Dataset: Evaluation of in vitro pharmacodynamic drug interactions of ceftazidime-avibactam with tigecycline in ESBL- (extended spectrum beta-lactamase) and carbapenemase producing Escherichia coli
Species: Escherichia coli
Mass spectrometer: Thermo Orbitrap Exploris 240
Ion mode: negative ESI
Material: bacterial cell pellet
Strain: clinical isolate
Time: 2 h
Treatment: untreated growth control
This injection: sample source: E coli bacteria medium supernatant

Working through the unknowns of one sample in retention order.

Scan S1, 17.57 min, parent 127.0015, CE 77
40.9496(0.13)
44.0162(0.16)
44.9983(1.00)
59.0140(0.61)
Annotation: Probably not a sample metabolite as such: salt cluster ion, C3H4O4Na-. This scan alone may not settle the call.

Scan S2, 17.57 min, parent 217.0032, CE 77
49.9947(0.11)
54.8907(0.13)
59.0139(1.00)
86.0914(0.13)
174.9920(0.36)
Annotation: Losses from the precursor: C2H2O to 174.9920. Formula: undetermined. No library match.

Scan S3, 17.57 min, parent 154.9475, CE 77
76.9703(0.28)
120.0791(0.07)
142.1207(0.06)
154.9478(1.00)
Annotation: Best ion formula, uncertain: C2H3O4S2-. The spectrum may be mixed.
Assigned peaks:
- 76.9703 CHO2S- (loss of CH2O2S)
- 154.9478 precursor

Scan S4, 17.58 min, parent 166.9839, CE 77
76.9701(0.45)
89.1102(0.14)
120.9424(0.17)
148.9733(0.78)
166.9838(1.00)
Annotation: Ion formula C4H7O3S2-; adduct and structure open. This scan alone may not settle the call.
Ranked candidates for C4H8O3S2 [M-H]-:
- 6% CSS(=O)(=O)C=CCO (in silico)
- 5% 2,3-bis(sulfanyl)oxolane-2,4-diol, OC1COC(O)(S)C1S
- 89% something else
Assigned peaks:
- 76.9701 CHO2S- (loss of C3H6OS)
- 120.9424 C2HO2S2- (loss of C2H6O)
- 148.9733 C4H5O2S2- (loss of H2O)
- 166.9838 precursor

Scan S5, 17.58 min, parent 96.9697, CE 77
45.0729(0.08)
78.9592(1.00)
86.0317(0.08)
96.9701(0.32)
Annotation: Best ion formula, uncertain: CH2ClO3-.
Ranked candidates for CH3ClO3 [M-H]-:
- 37% chloromethanetriol, OC(O)(O)Cl
- 63% something else
Assigned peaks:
- 78.9592 CClO2- (loss of H2O)
- 96.9701 precursor

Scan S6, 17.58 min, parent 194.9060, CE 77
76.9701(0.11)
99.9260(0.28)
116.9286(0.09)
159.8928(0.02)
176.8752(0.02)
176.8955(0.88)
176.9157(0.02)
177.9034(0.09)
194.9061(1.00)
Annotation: Likely inorganic or metal-containing ion.

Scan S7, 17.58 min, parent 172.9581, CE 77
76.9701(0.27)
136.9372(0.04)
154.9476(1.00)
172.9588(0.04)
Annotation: Best ion formula, uncertain: C2H5O5S2-. This ion alone may not settle the call.
Assigned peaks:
- 76.9701 CHO2S- (loss of CH4O3S)
- 136.9372 C2HO3S2- (loss of 2 H2O)
- 154.9476 C2H3O4S2- (loss of H2O)
- 172.9588 precursor

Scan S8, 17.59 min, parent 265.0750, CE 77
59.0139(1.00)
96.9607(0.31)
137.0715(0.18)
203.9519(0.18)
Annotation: Ion formula C10H17O6S-; adduct and structure open. This scan alone may not settle the call.
Assigned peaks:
- 59.0139 C2H3O2-
- 96.9607 HO4S- (loss of C10H16O2)

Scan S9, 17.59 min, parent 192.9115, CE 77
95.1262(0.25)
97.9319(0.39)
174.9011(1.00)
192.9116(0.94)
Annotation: Likely inorganic or metal-containing ion.

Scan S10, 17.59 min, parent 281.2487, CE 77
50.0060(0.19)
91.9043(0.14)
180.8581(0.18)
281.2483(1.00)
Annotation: Ion formula C18H33O2-; adduct and structure open.

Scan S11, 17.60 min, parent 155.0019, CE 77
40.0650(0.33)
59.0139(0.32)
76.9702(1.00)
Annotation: Best ion formula, uncertain: C3H7O5S-.
Ranked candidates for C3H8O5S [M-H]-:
- 14% methyl 2,2-dihydroxyethanesulfonate, COS(=O)(=O)CC(O)O
- 4% 2-hydroxypropan-2-yl hydrogen sulfate, CC(C)(O)OS(=O)(=O)O
- 82% something else
Assigned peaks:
- 59.0139 C2H3O2- (loss of CH4O3S)
- 76.9702 CHO2S- (loss of C2H6O3)

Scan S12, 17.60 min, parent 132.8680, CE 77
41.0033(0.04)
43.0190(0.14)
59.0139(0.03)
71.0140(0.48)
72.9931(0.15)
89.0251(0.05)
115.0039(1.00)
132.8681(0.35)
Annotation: Formula: undetermined. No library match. The spectrum may be mixed.

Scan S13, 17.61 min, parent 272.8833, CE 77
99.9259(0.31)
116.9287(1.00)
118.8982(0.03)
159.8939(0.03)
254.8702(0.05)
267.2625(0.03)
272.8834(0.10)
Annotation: Likely inorganic or metal-containing ion. This scan alone may not settle the call.

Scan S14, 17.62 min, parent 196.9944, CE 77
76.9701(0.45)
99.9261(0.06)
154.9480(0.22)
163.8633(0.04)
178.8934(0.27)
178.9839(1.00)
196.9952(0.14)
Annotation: Likely inorganic or metal-containing ion.

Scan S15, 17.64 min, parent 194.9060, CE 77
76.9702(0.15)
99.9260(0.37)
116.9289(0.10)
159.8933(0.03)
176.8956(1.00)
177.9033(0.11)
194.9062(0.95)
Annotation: Likely inorganic or metal-containing ion.

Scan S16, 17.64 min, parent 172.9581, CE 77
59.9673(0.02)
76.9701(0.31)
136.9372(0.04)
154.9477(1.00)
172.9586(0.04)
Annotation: Best ion formula, uncertain: C2H5O5S2-. This ion alone may not settle the call.
Assigned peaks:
- 76.9701 CHO2S- (loss of CH4O3S)
- 154.9477 C2H3O4S2- (loss of H2O)
- 172.9586 precursor

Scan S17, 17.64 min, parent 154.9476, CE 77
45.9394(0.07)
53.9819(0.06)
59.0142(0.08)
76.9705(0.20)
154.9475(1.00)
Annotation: Best ion formula, uncertain: C2H3O4S2-. The spectrum may be mixed.
Assigned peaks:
- 59.0142 C2H3O2- (loss of O2S2)
- 76.9705 CHO2S- (loss of CH2O2S)
- 154.9475 precursor

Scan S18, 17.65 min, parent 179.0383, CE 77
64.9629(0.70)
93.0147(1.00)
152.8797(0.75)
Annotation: Best ion formula, uncertain: C6H11O4S-. This scan alone may not settle the call. Some main peaks are unassigned, so the spectrum may be mixed.

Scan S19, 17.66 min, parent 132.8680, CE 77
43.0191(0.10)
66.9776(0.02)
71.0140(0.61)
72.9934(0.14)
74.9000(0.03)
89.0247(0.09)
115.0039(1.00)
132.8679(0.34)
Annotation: Formula: undetermined. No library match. The spectrum may be mixed.

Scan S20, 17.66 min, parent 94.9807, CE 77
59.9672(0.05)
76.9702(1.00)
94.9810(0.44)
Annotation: Ion formula CH3O3S-; adduct and structure open. This scan alone may not settle the call.
Ranked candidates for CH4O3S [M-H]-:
- 7% C=S(=O)(O)O
- 5% Methanesulfonic acid, CS(=O)(=O)O
- 3% hydroxymethanesulfinic acid, O=S(O)CO
- 85% something else
Assigned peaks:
- 76.9702 CHO2S- (loss of H2O)
- 94.9810 precursor

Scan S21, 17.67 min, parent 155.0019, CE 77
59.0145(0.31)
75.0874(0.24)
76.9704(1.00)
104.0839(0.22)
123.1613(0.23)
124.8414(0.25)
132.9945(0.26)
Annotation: Best ion formula, uncertain: C3H7O5S-.
Ranked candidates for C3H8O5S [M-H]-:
- 8% methyl 2,2-dihydroxyethanesulfonate, COS(=O)(=O)CC(O)O
- 3% 2-hydroxypropan-2-yl hydrogen sulfate, CC(C)(O)OS(=O)(=O)O
- 89% something else
Assigned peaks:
- 59.0145 C2H3O2- (loss of CH4O3S)
- 76.9704 CHO2S- (loss of C2H6O3)

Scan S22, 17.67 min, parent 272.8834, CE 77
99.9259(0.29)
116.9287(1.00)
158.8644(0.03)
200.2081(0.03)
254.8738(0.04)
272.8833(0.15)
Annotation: Likely inorganic or metal-containing ion. This scan alone may not settle the call.

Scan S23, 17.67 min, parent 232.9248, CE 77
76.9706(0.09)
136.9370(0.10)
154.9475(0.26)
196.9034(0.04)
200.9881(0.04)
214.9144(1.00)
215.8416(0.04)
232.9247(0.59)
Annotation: Likely inorganic or metal-containing ion.

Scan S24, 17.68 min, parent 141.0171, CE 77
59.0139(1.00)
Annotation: Best ion formula, uncertain: C4H6NaO4-. This ion alone may not settle the call.
Assigned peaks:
- 59.0139 C2H3O2- (loss of C2H3NaO2)

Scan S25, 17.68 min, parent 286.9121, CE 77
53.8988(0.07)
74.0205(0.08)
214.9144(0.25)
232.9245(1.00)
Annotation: Likely inorganic or metal-containing ion.
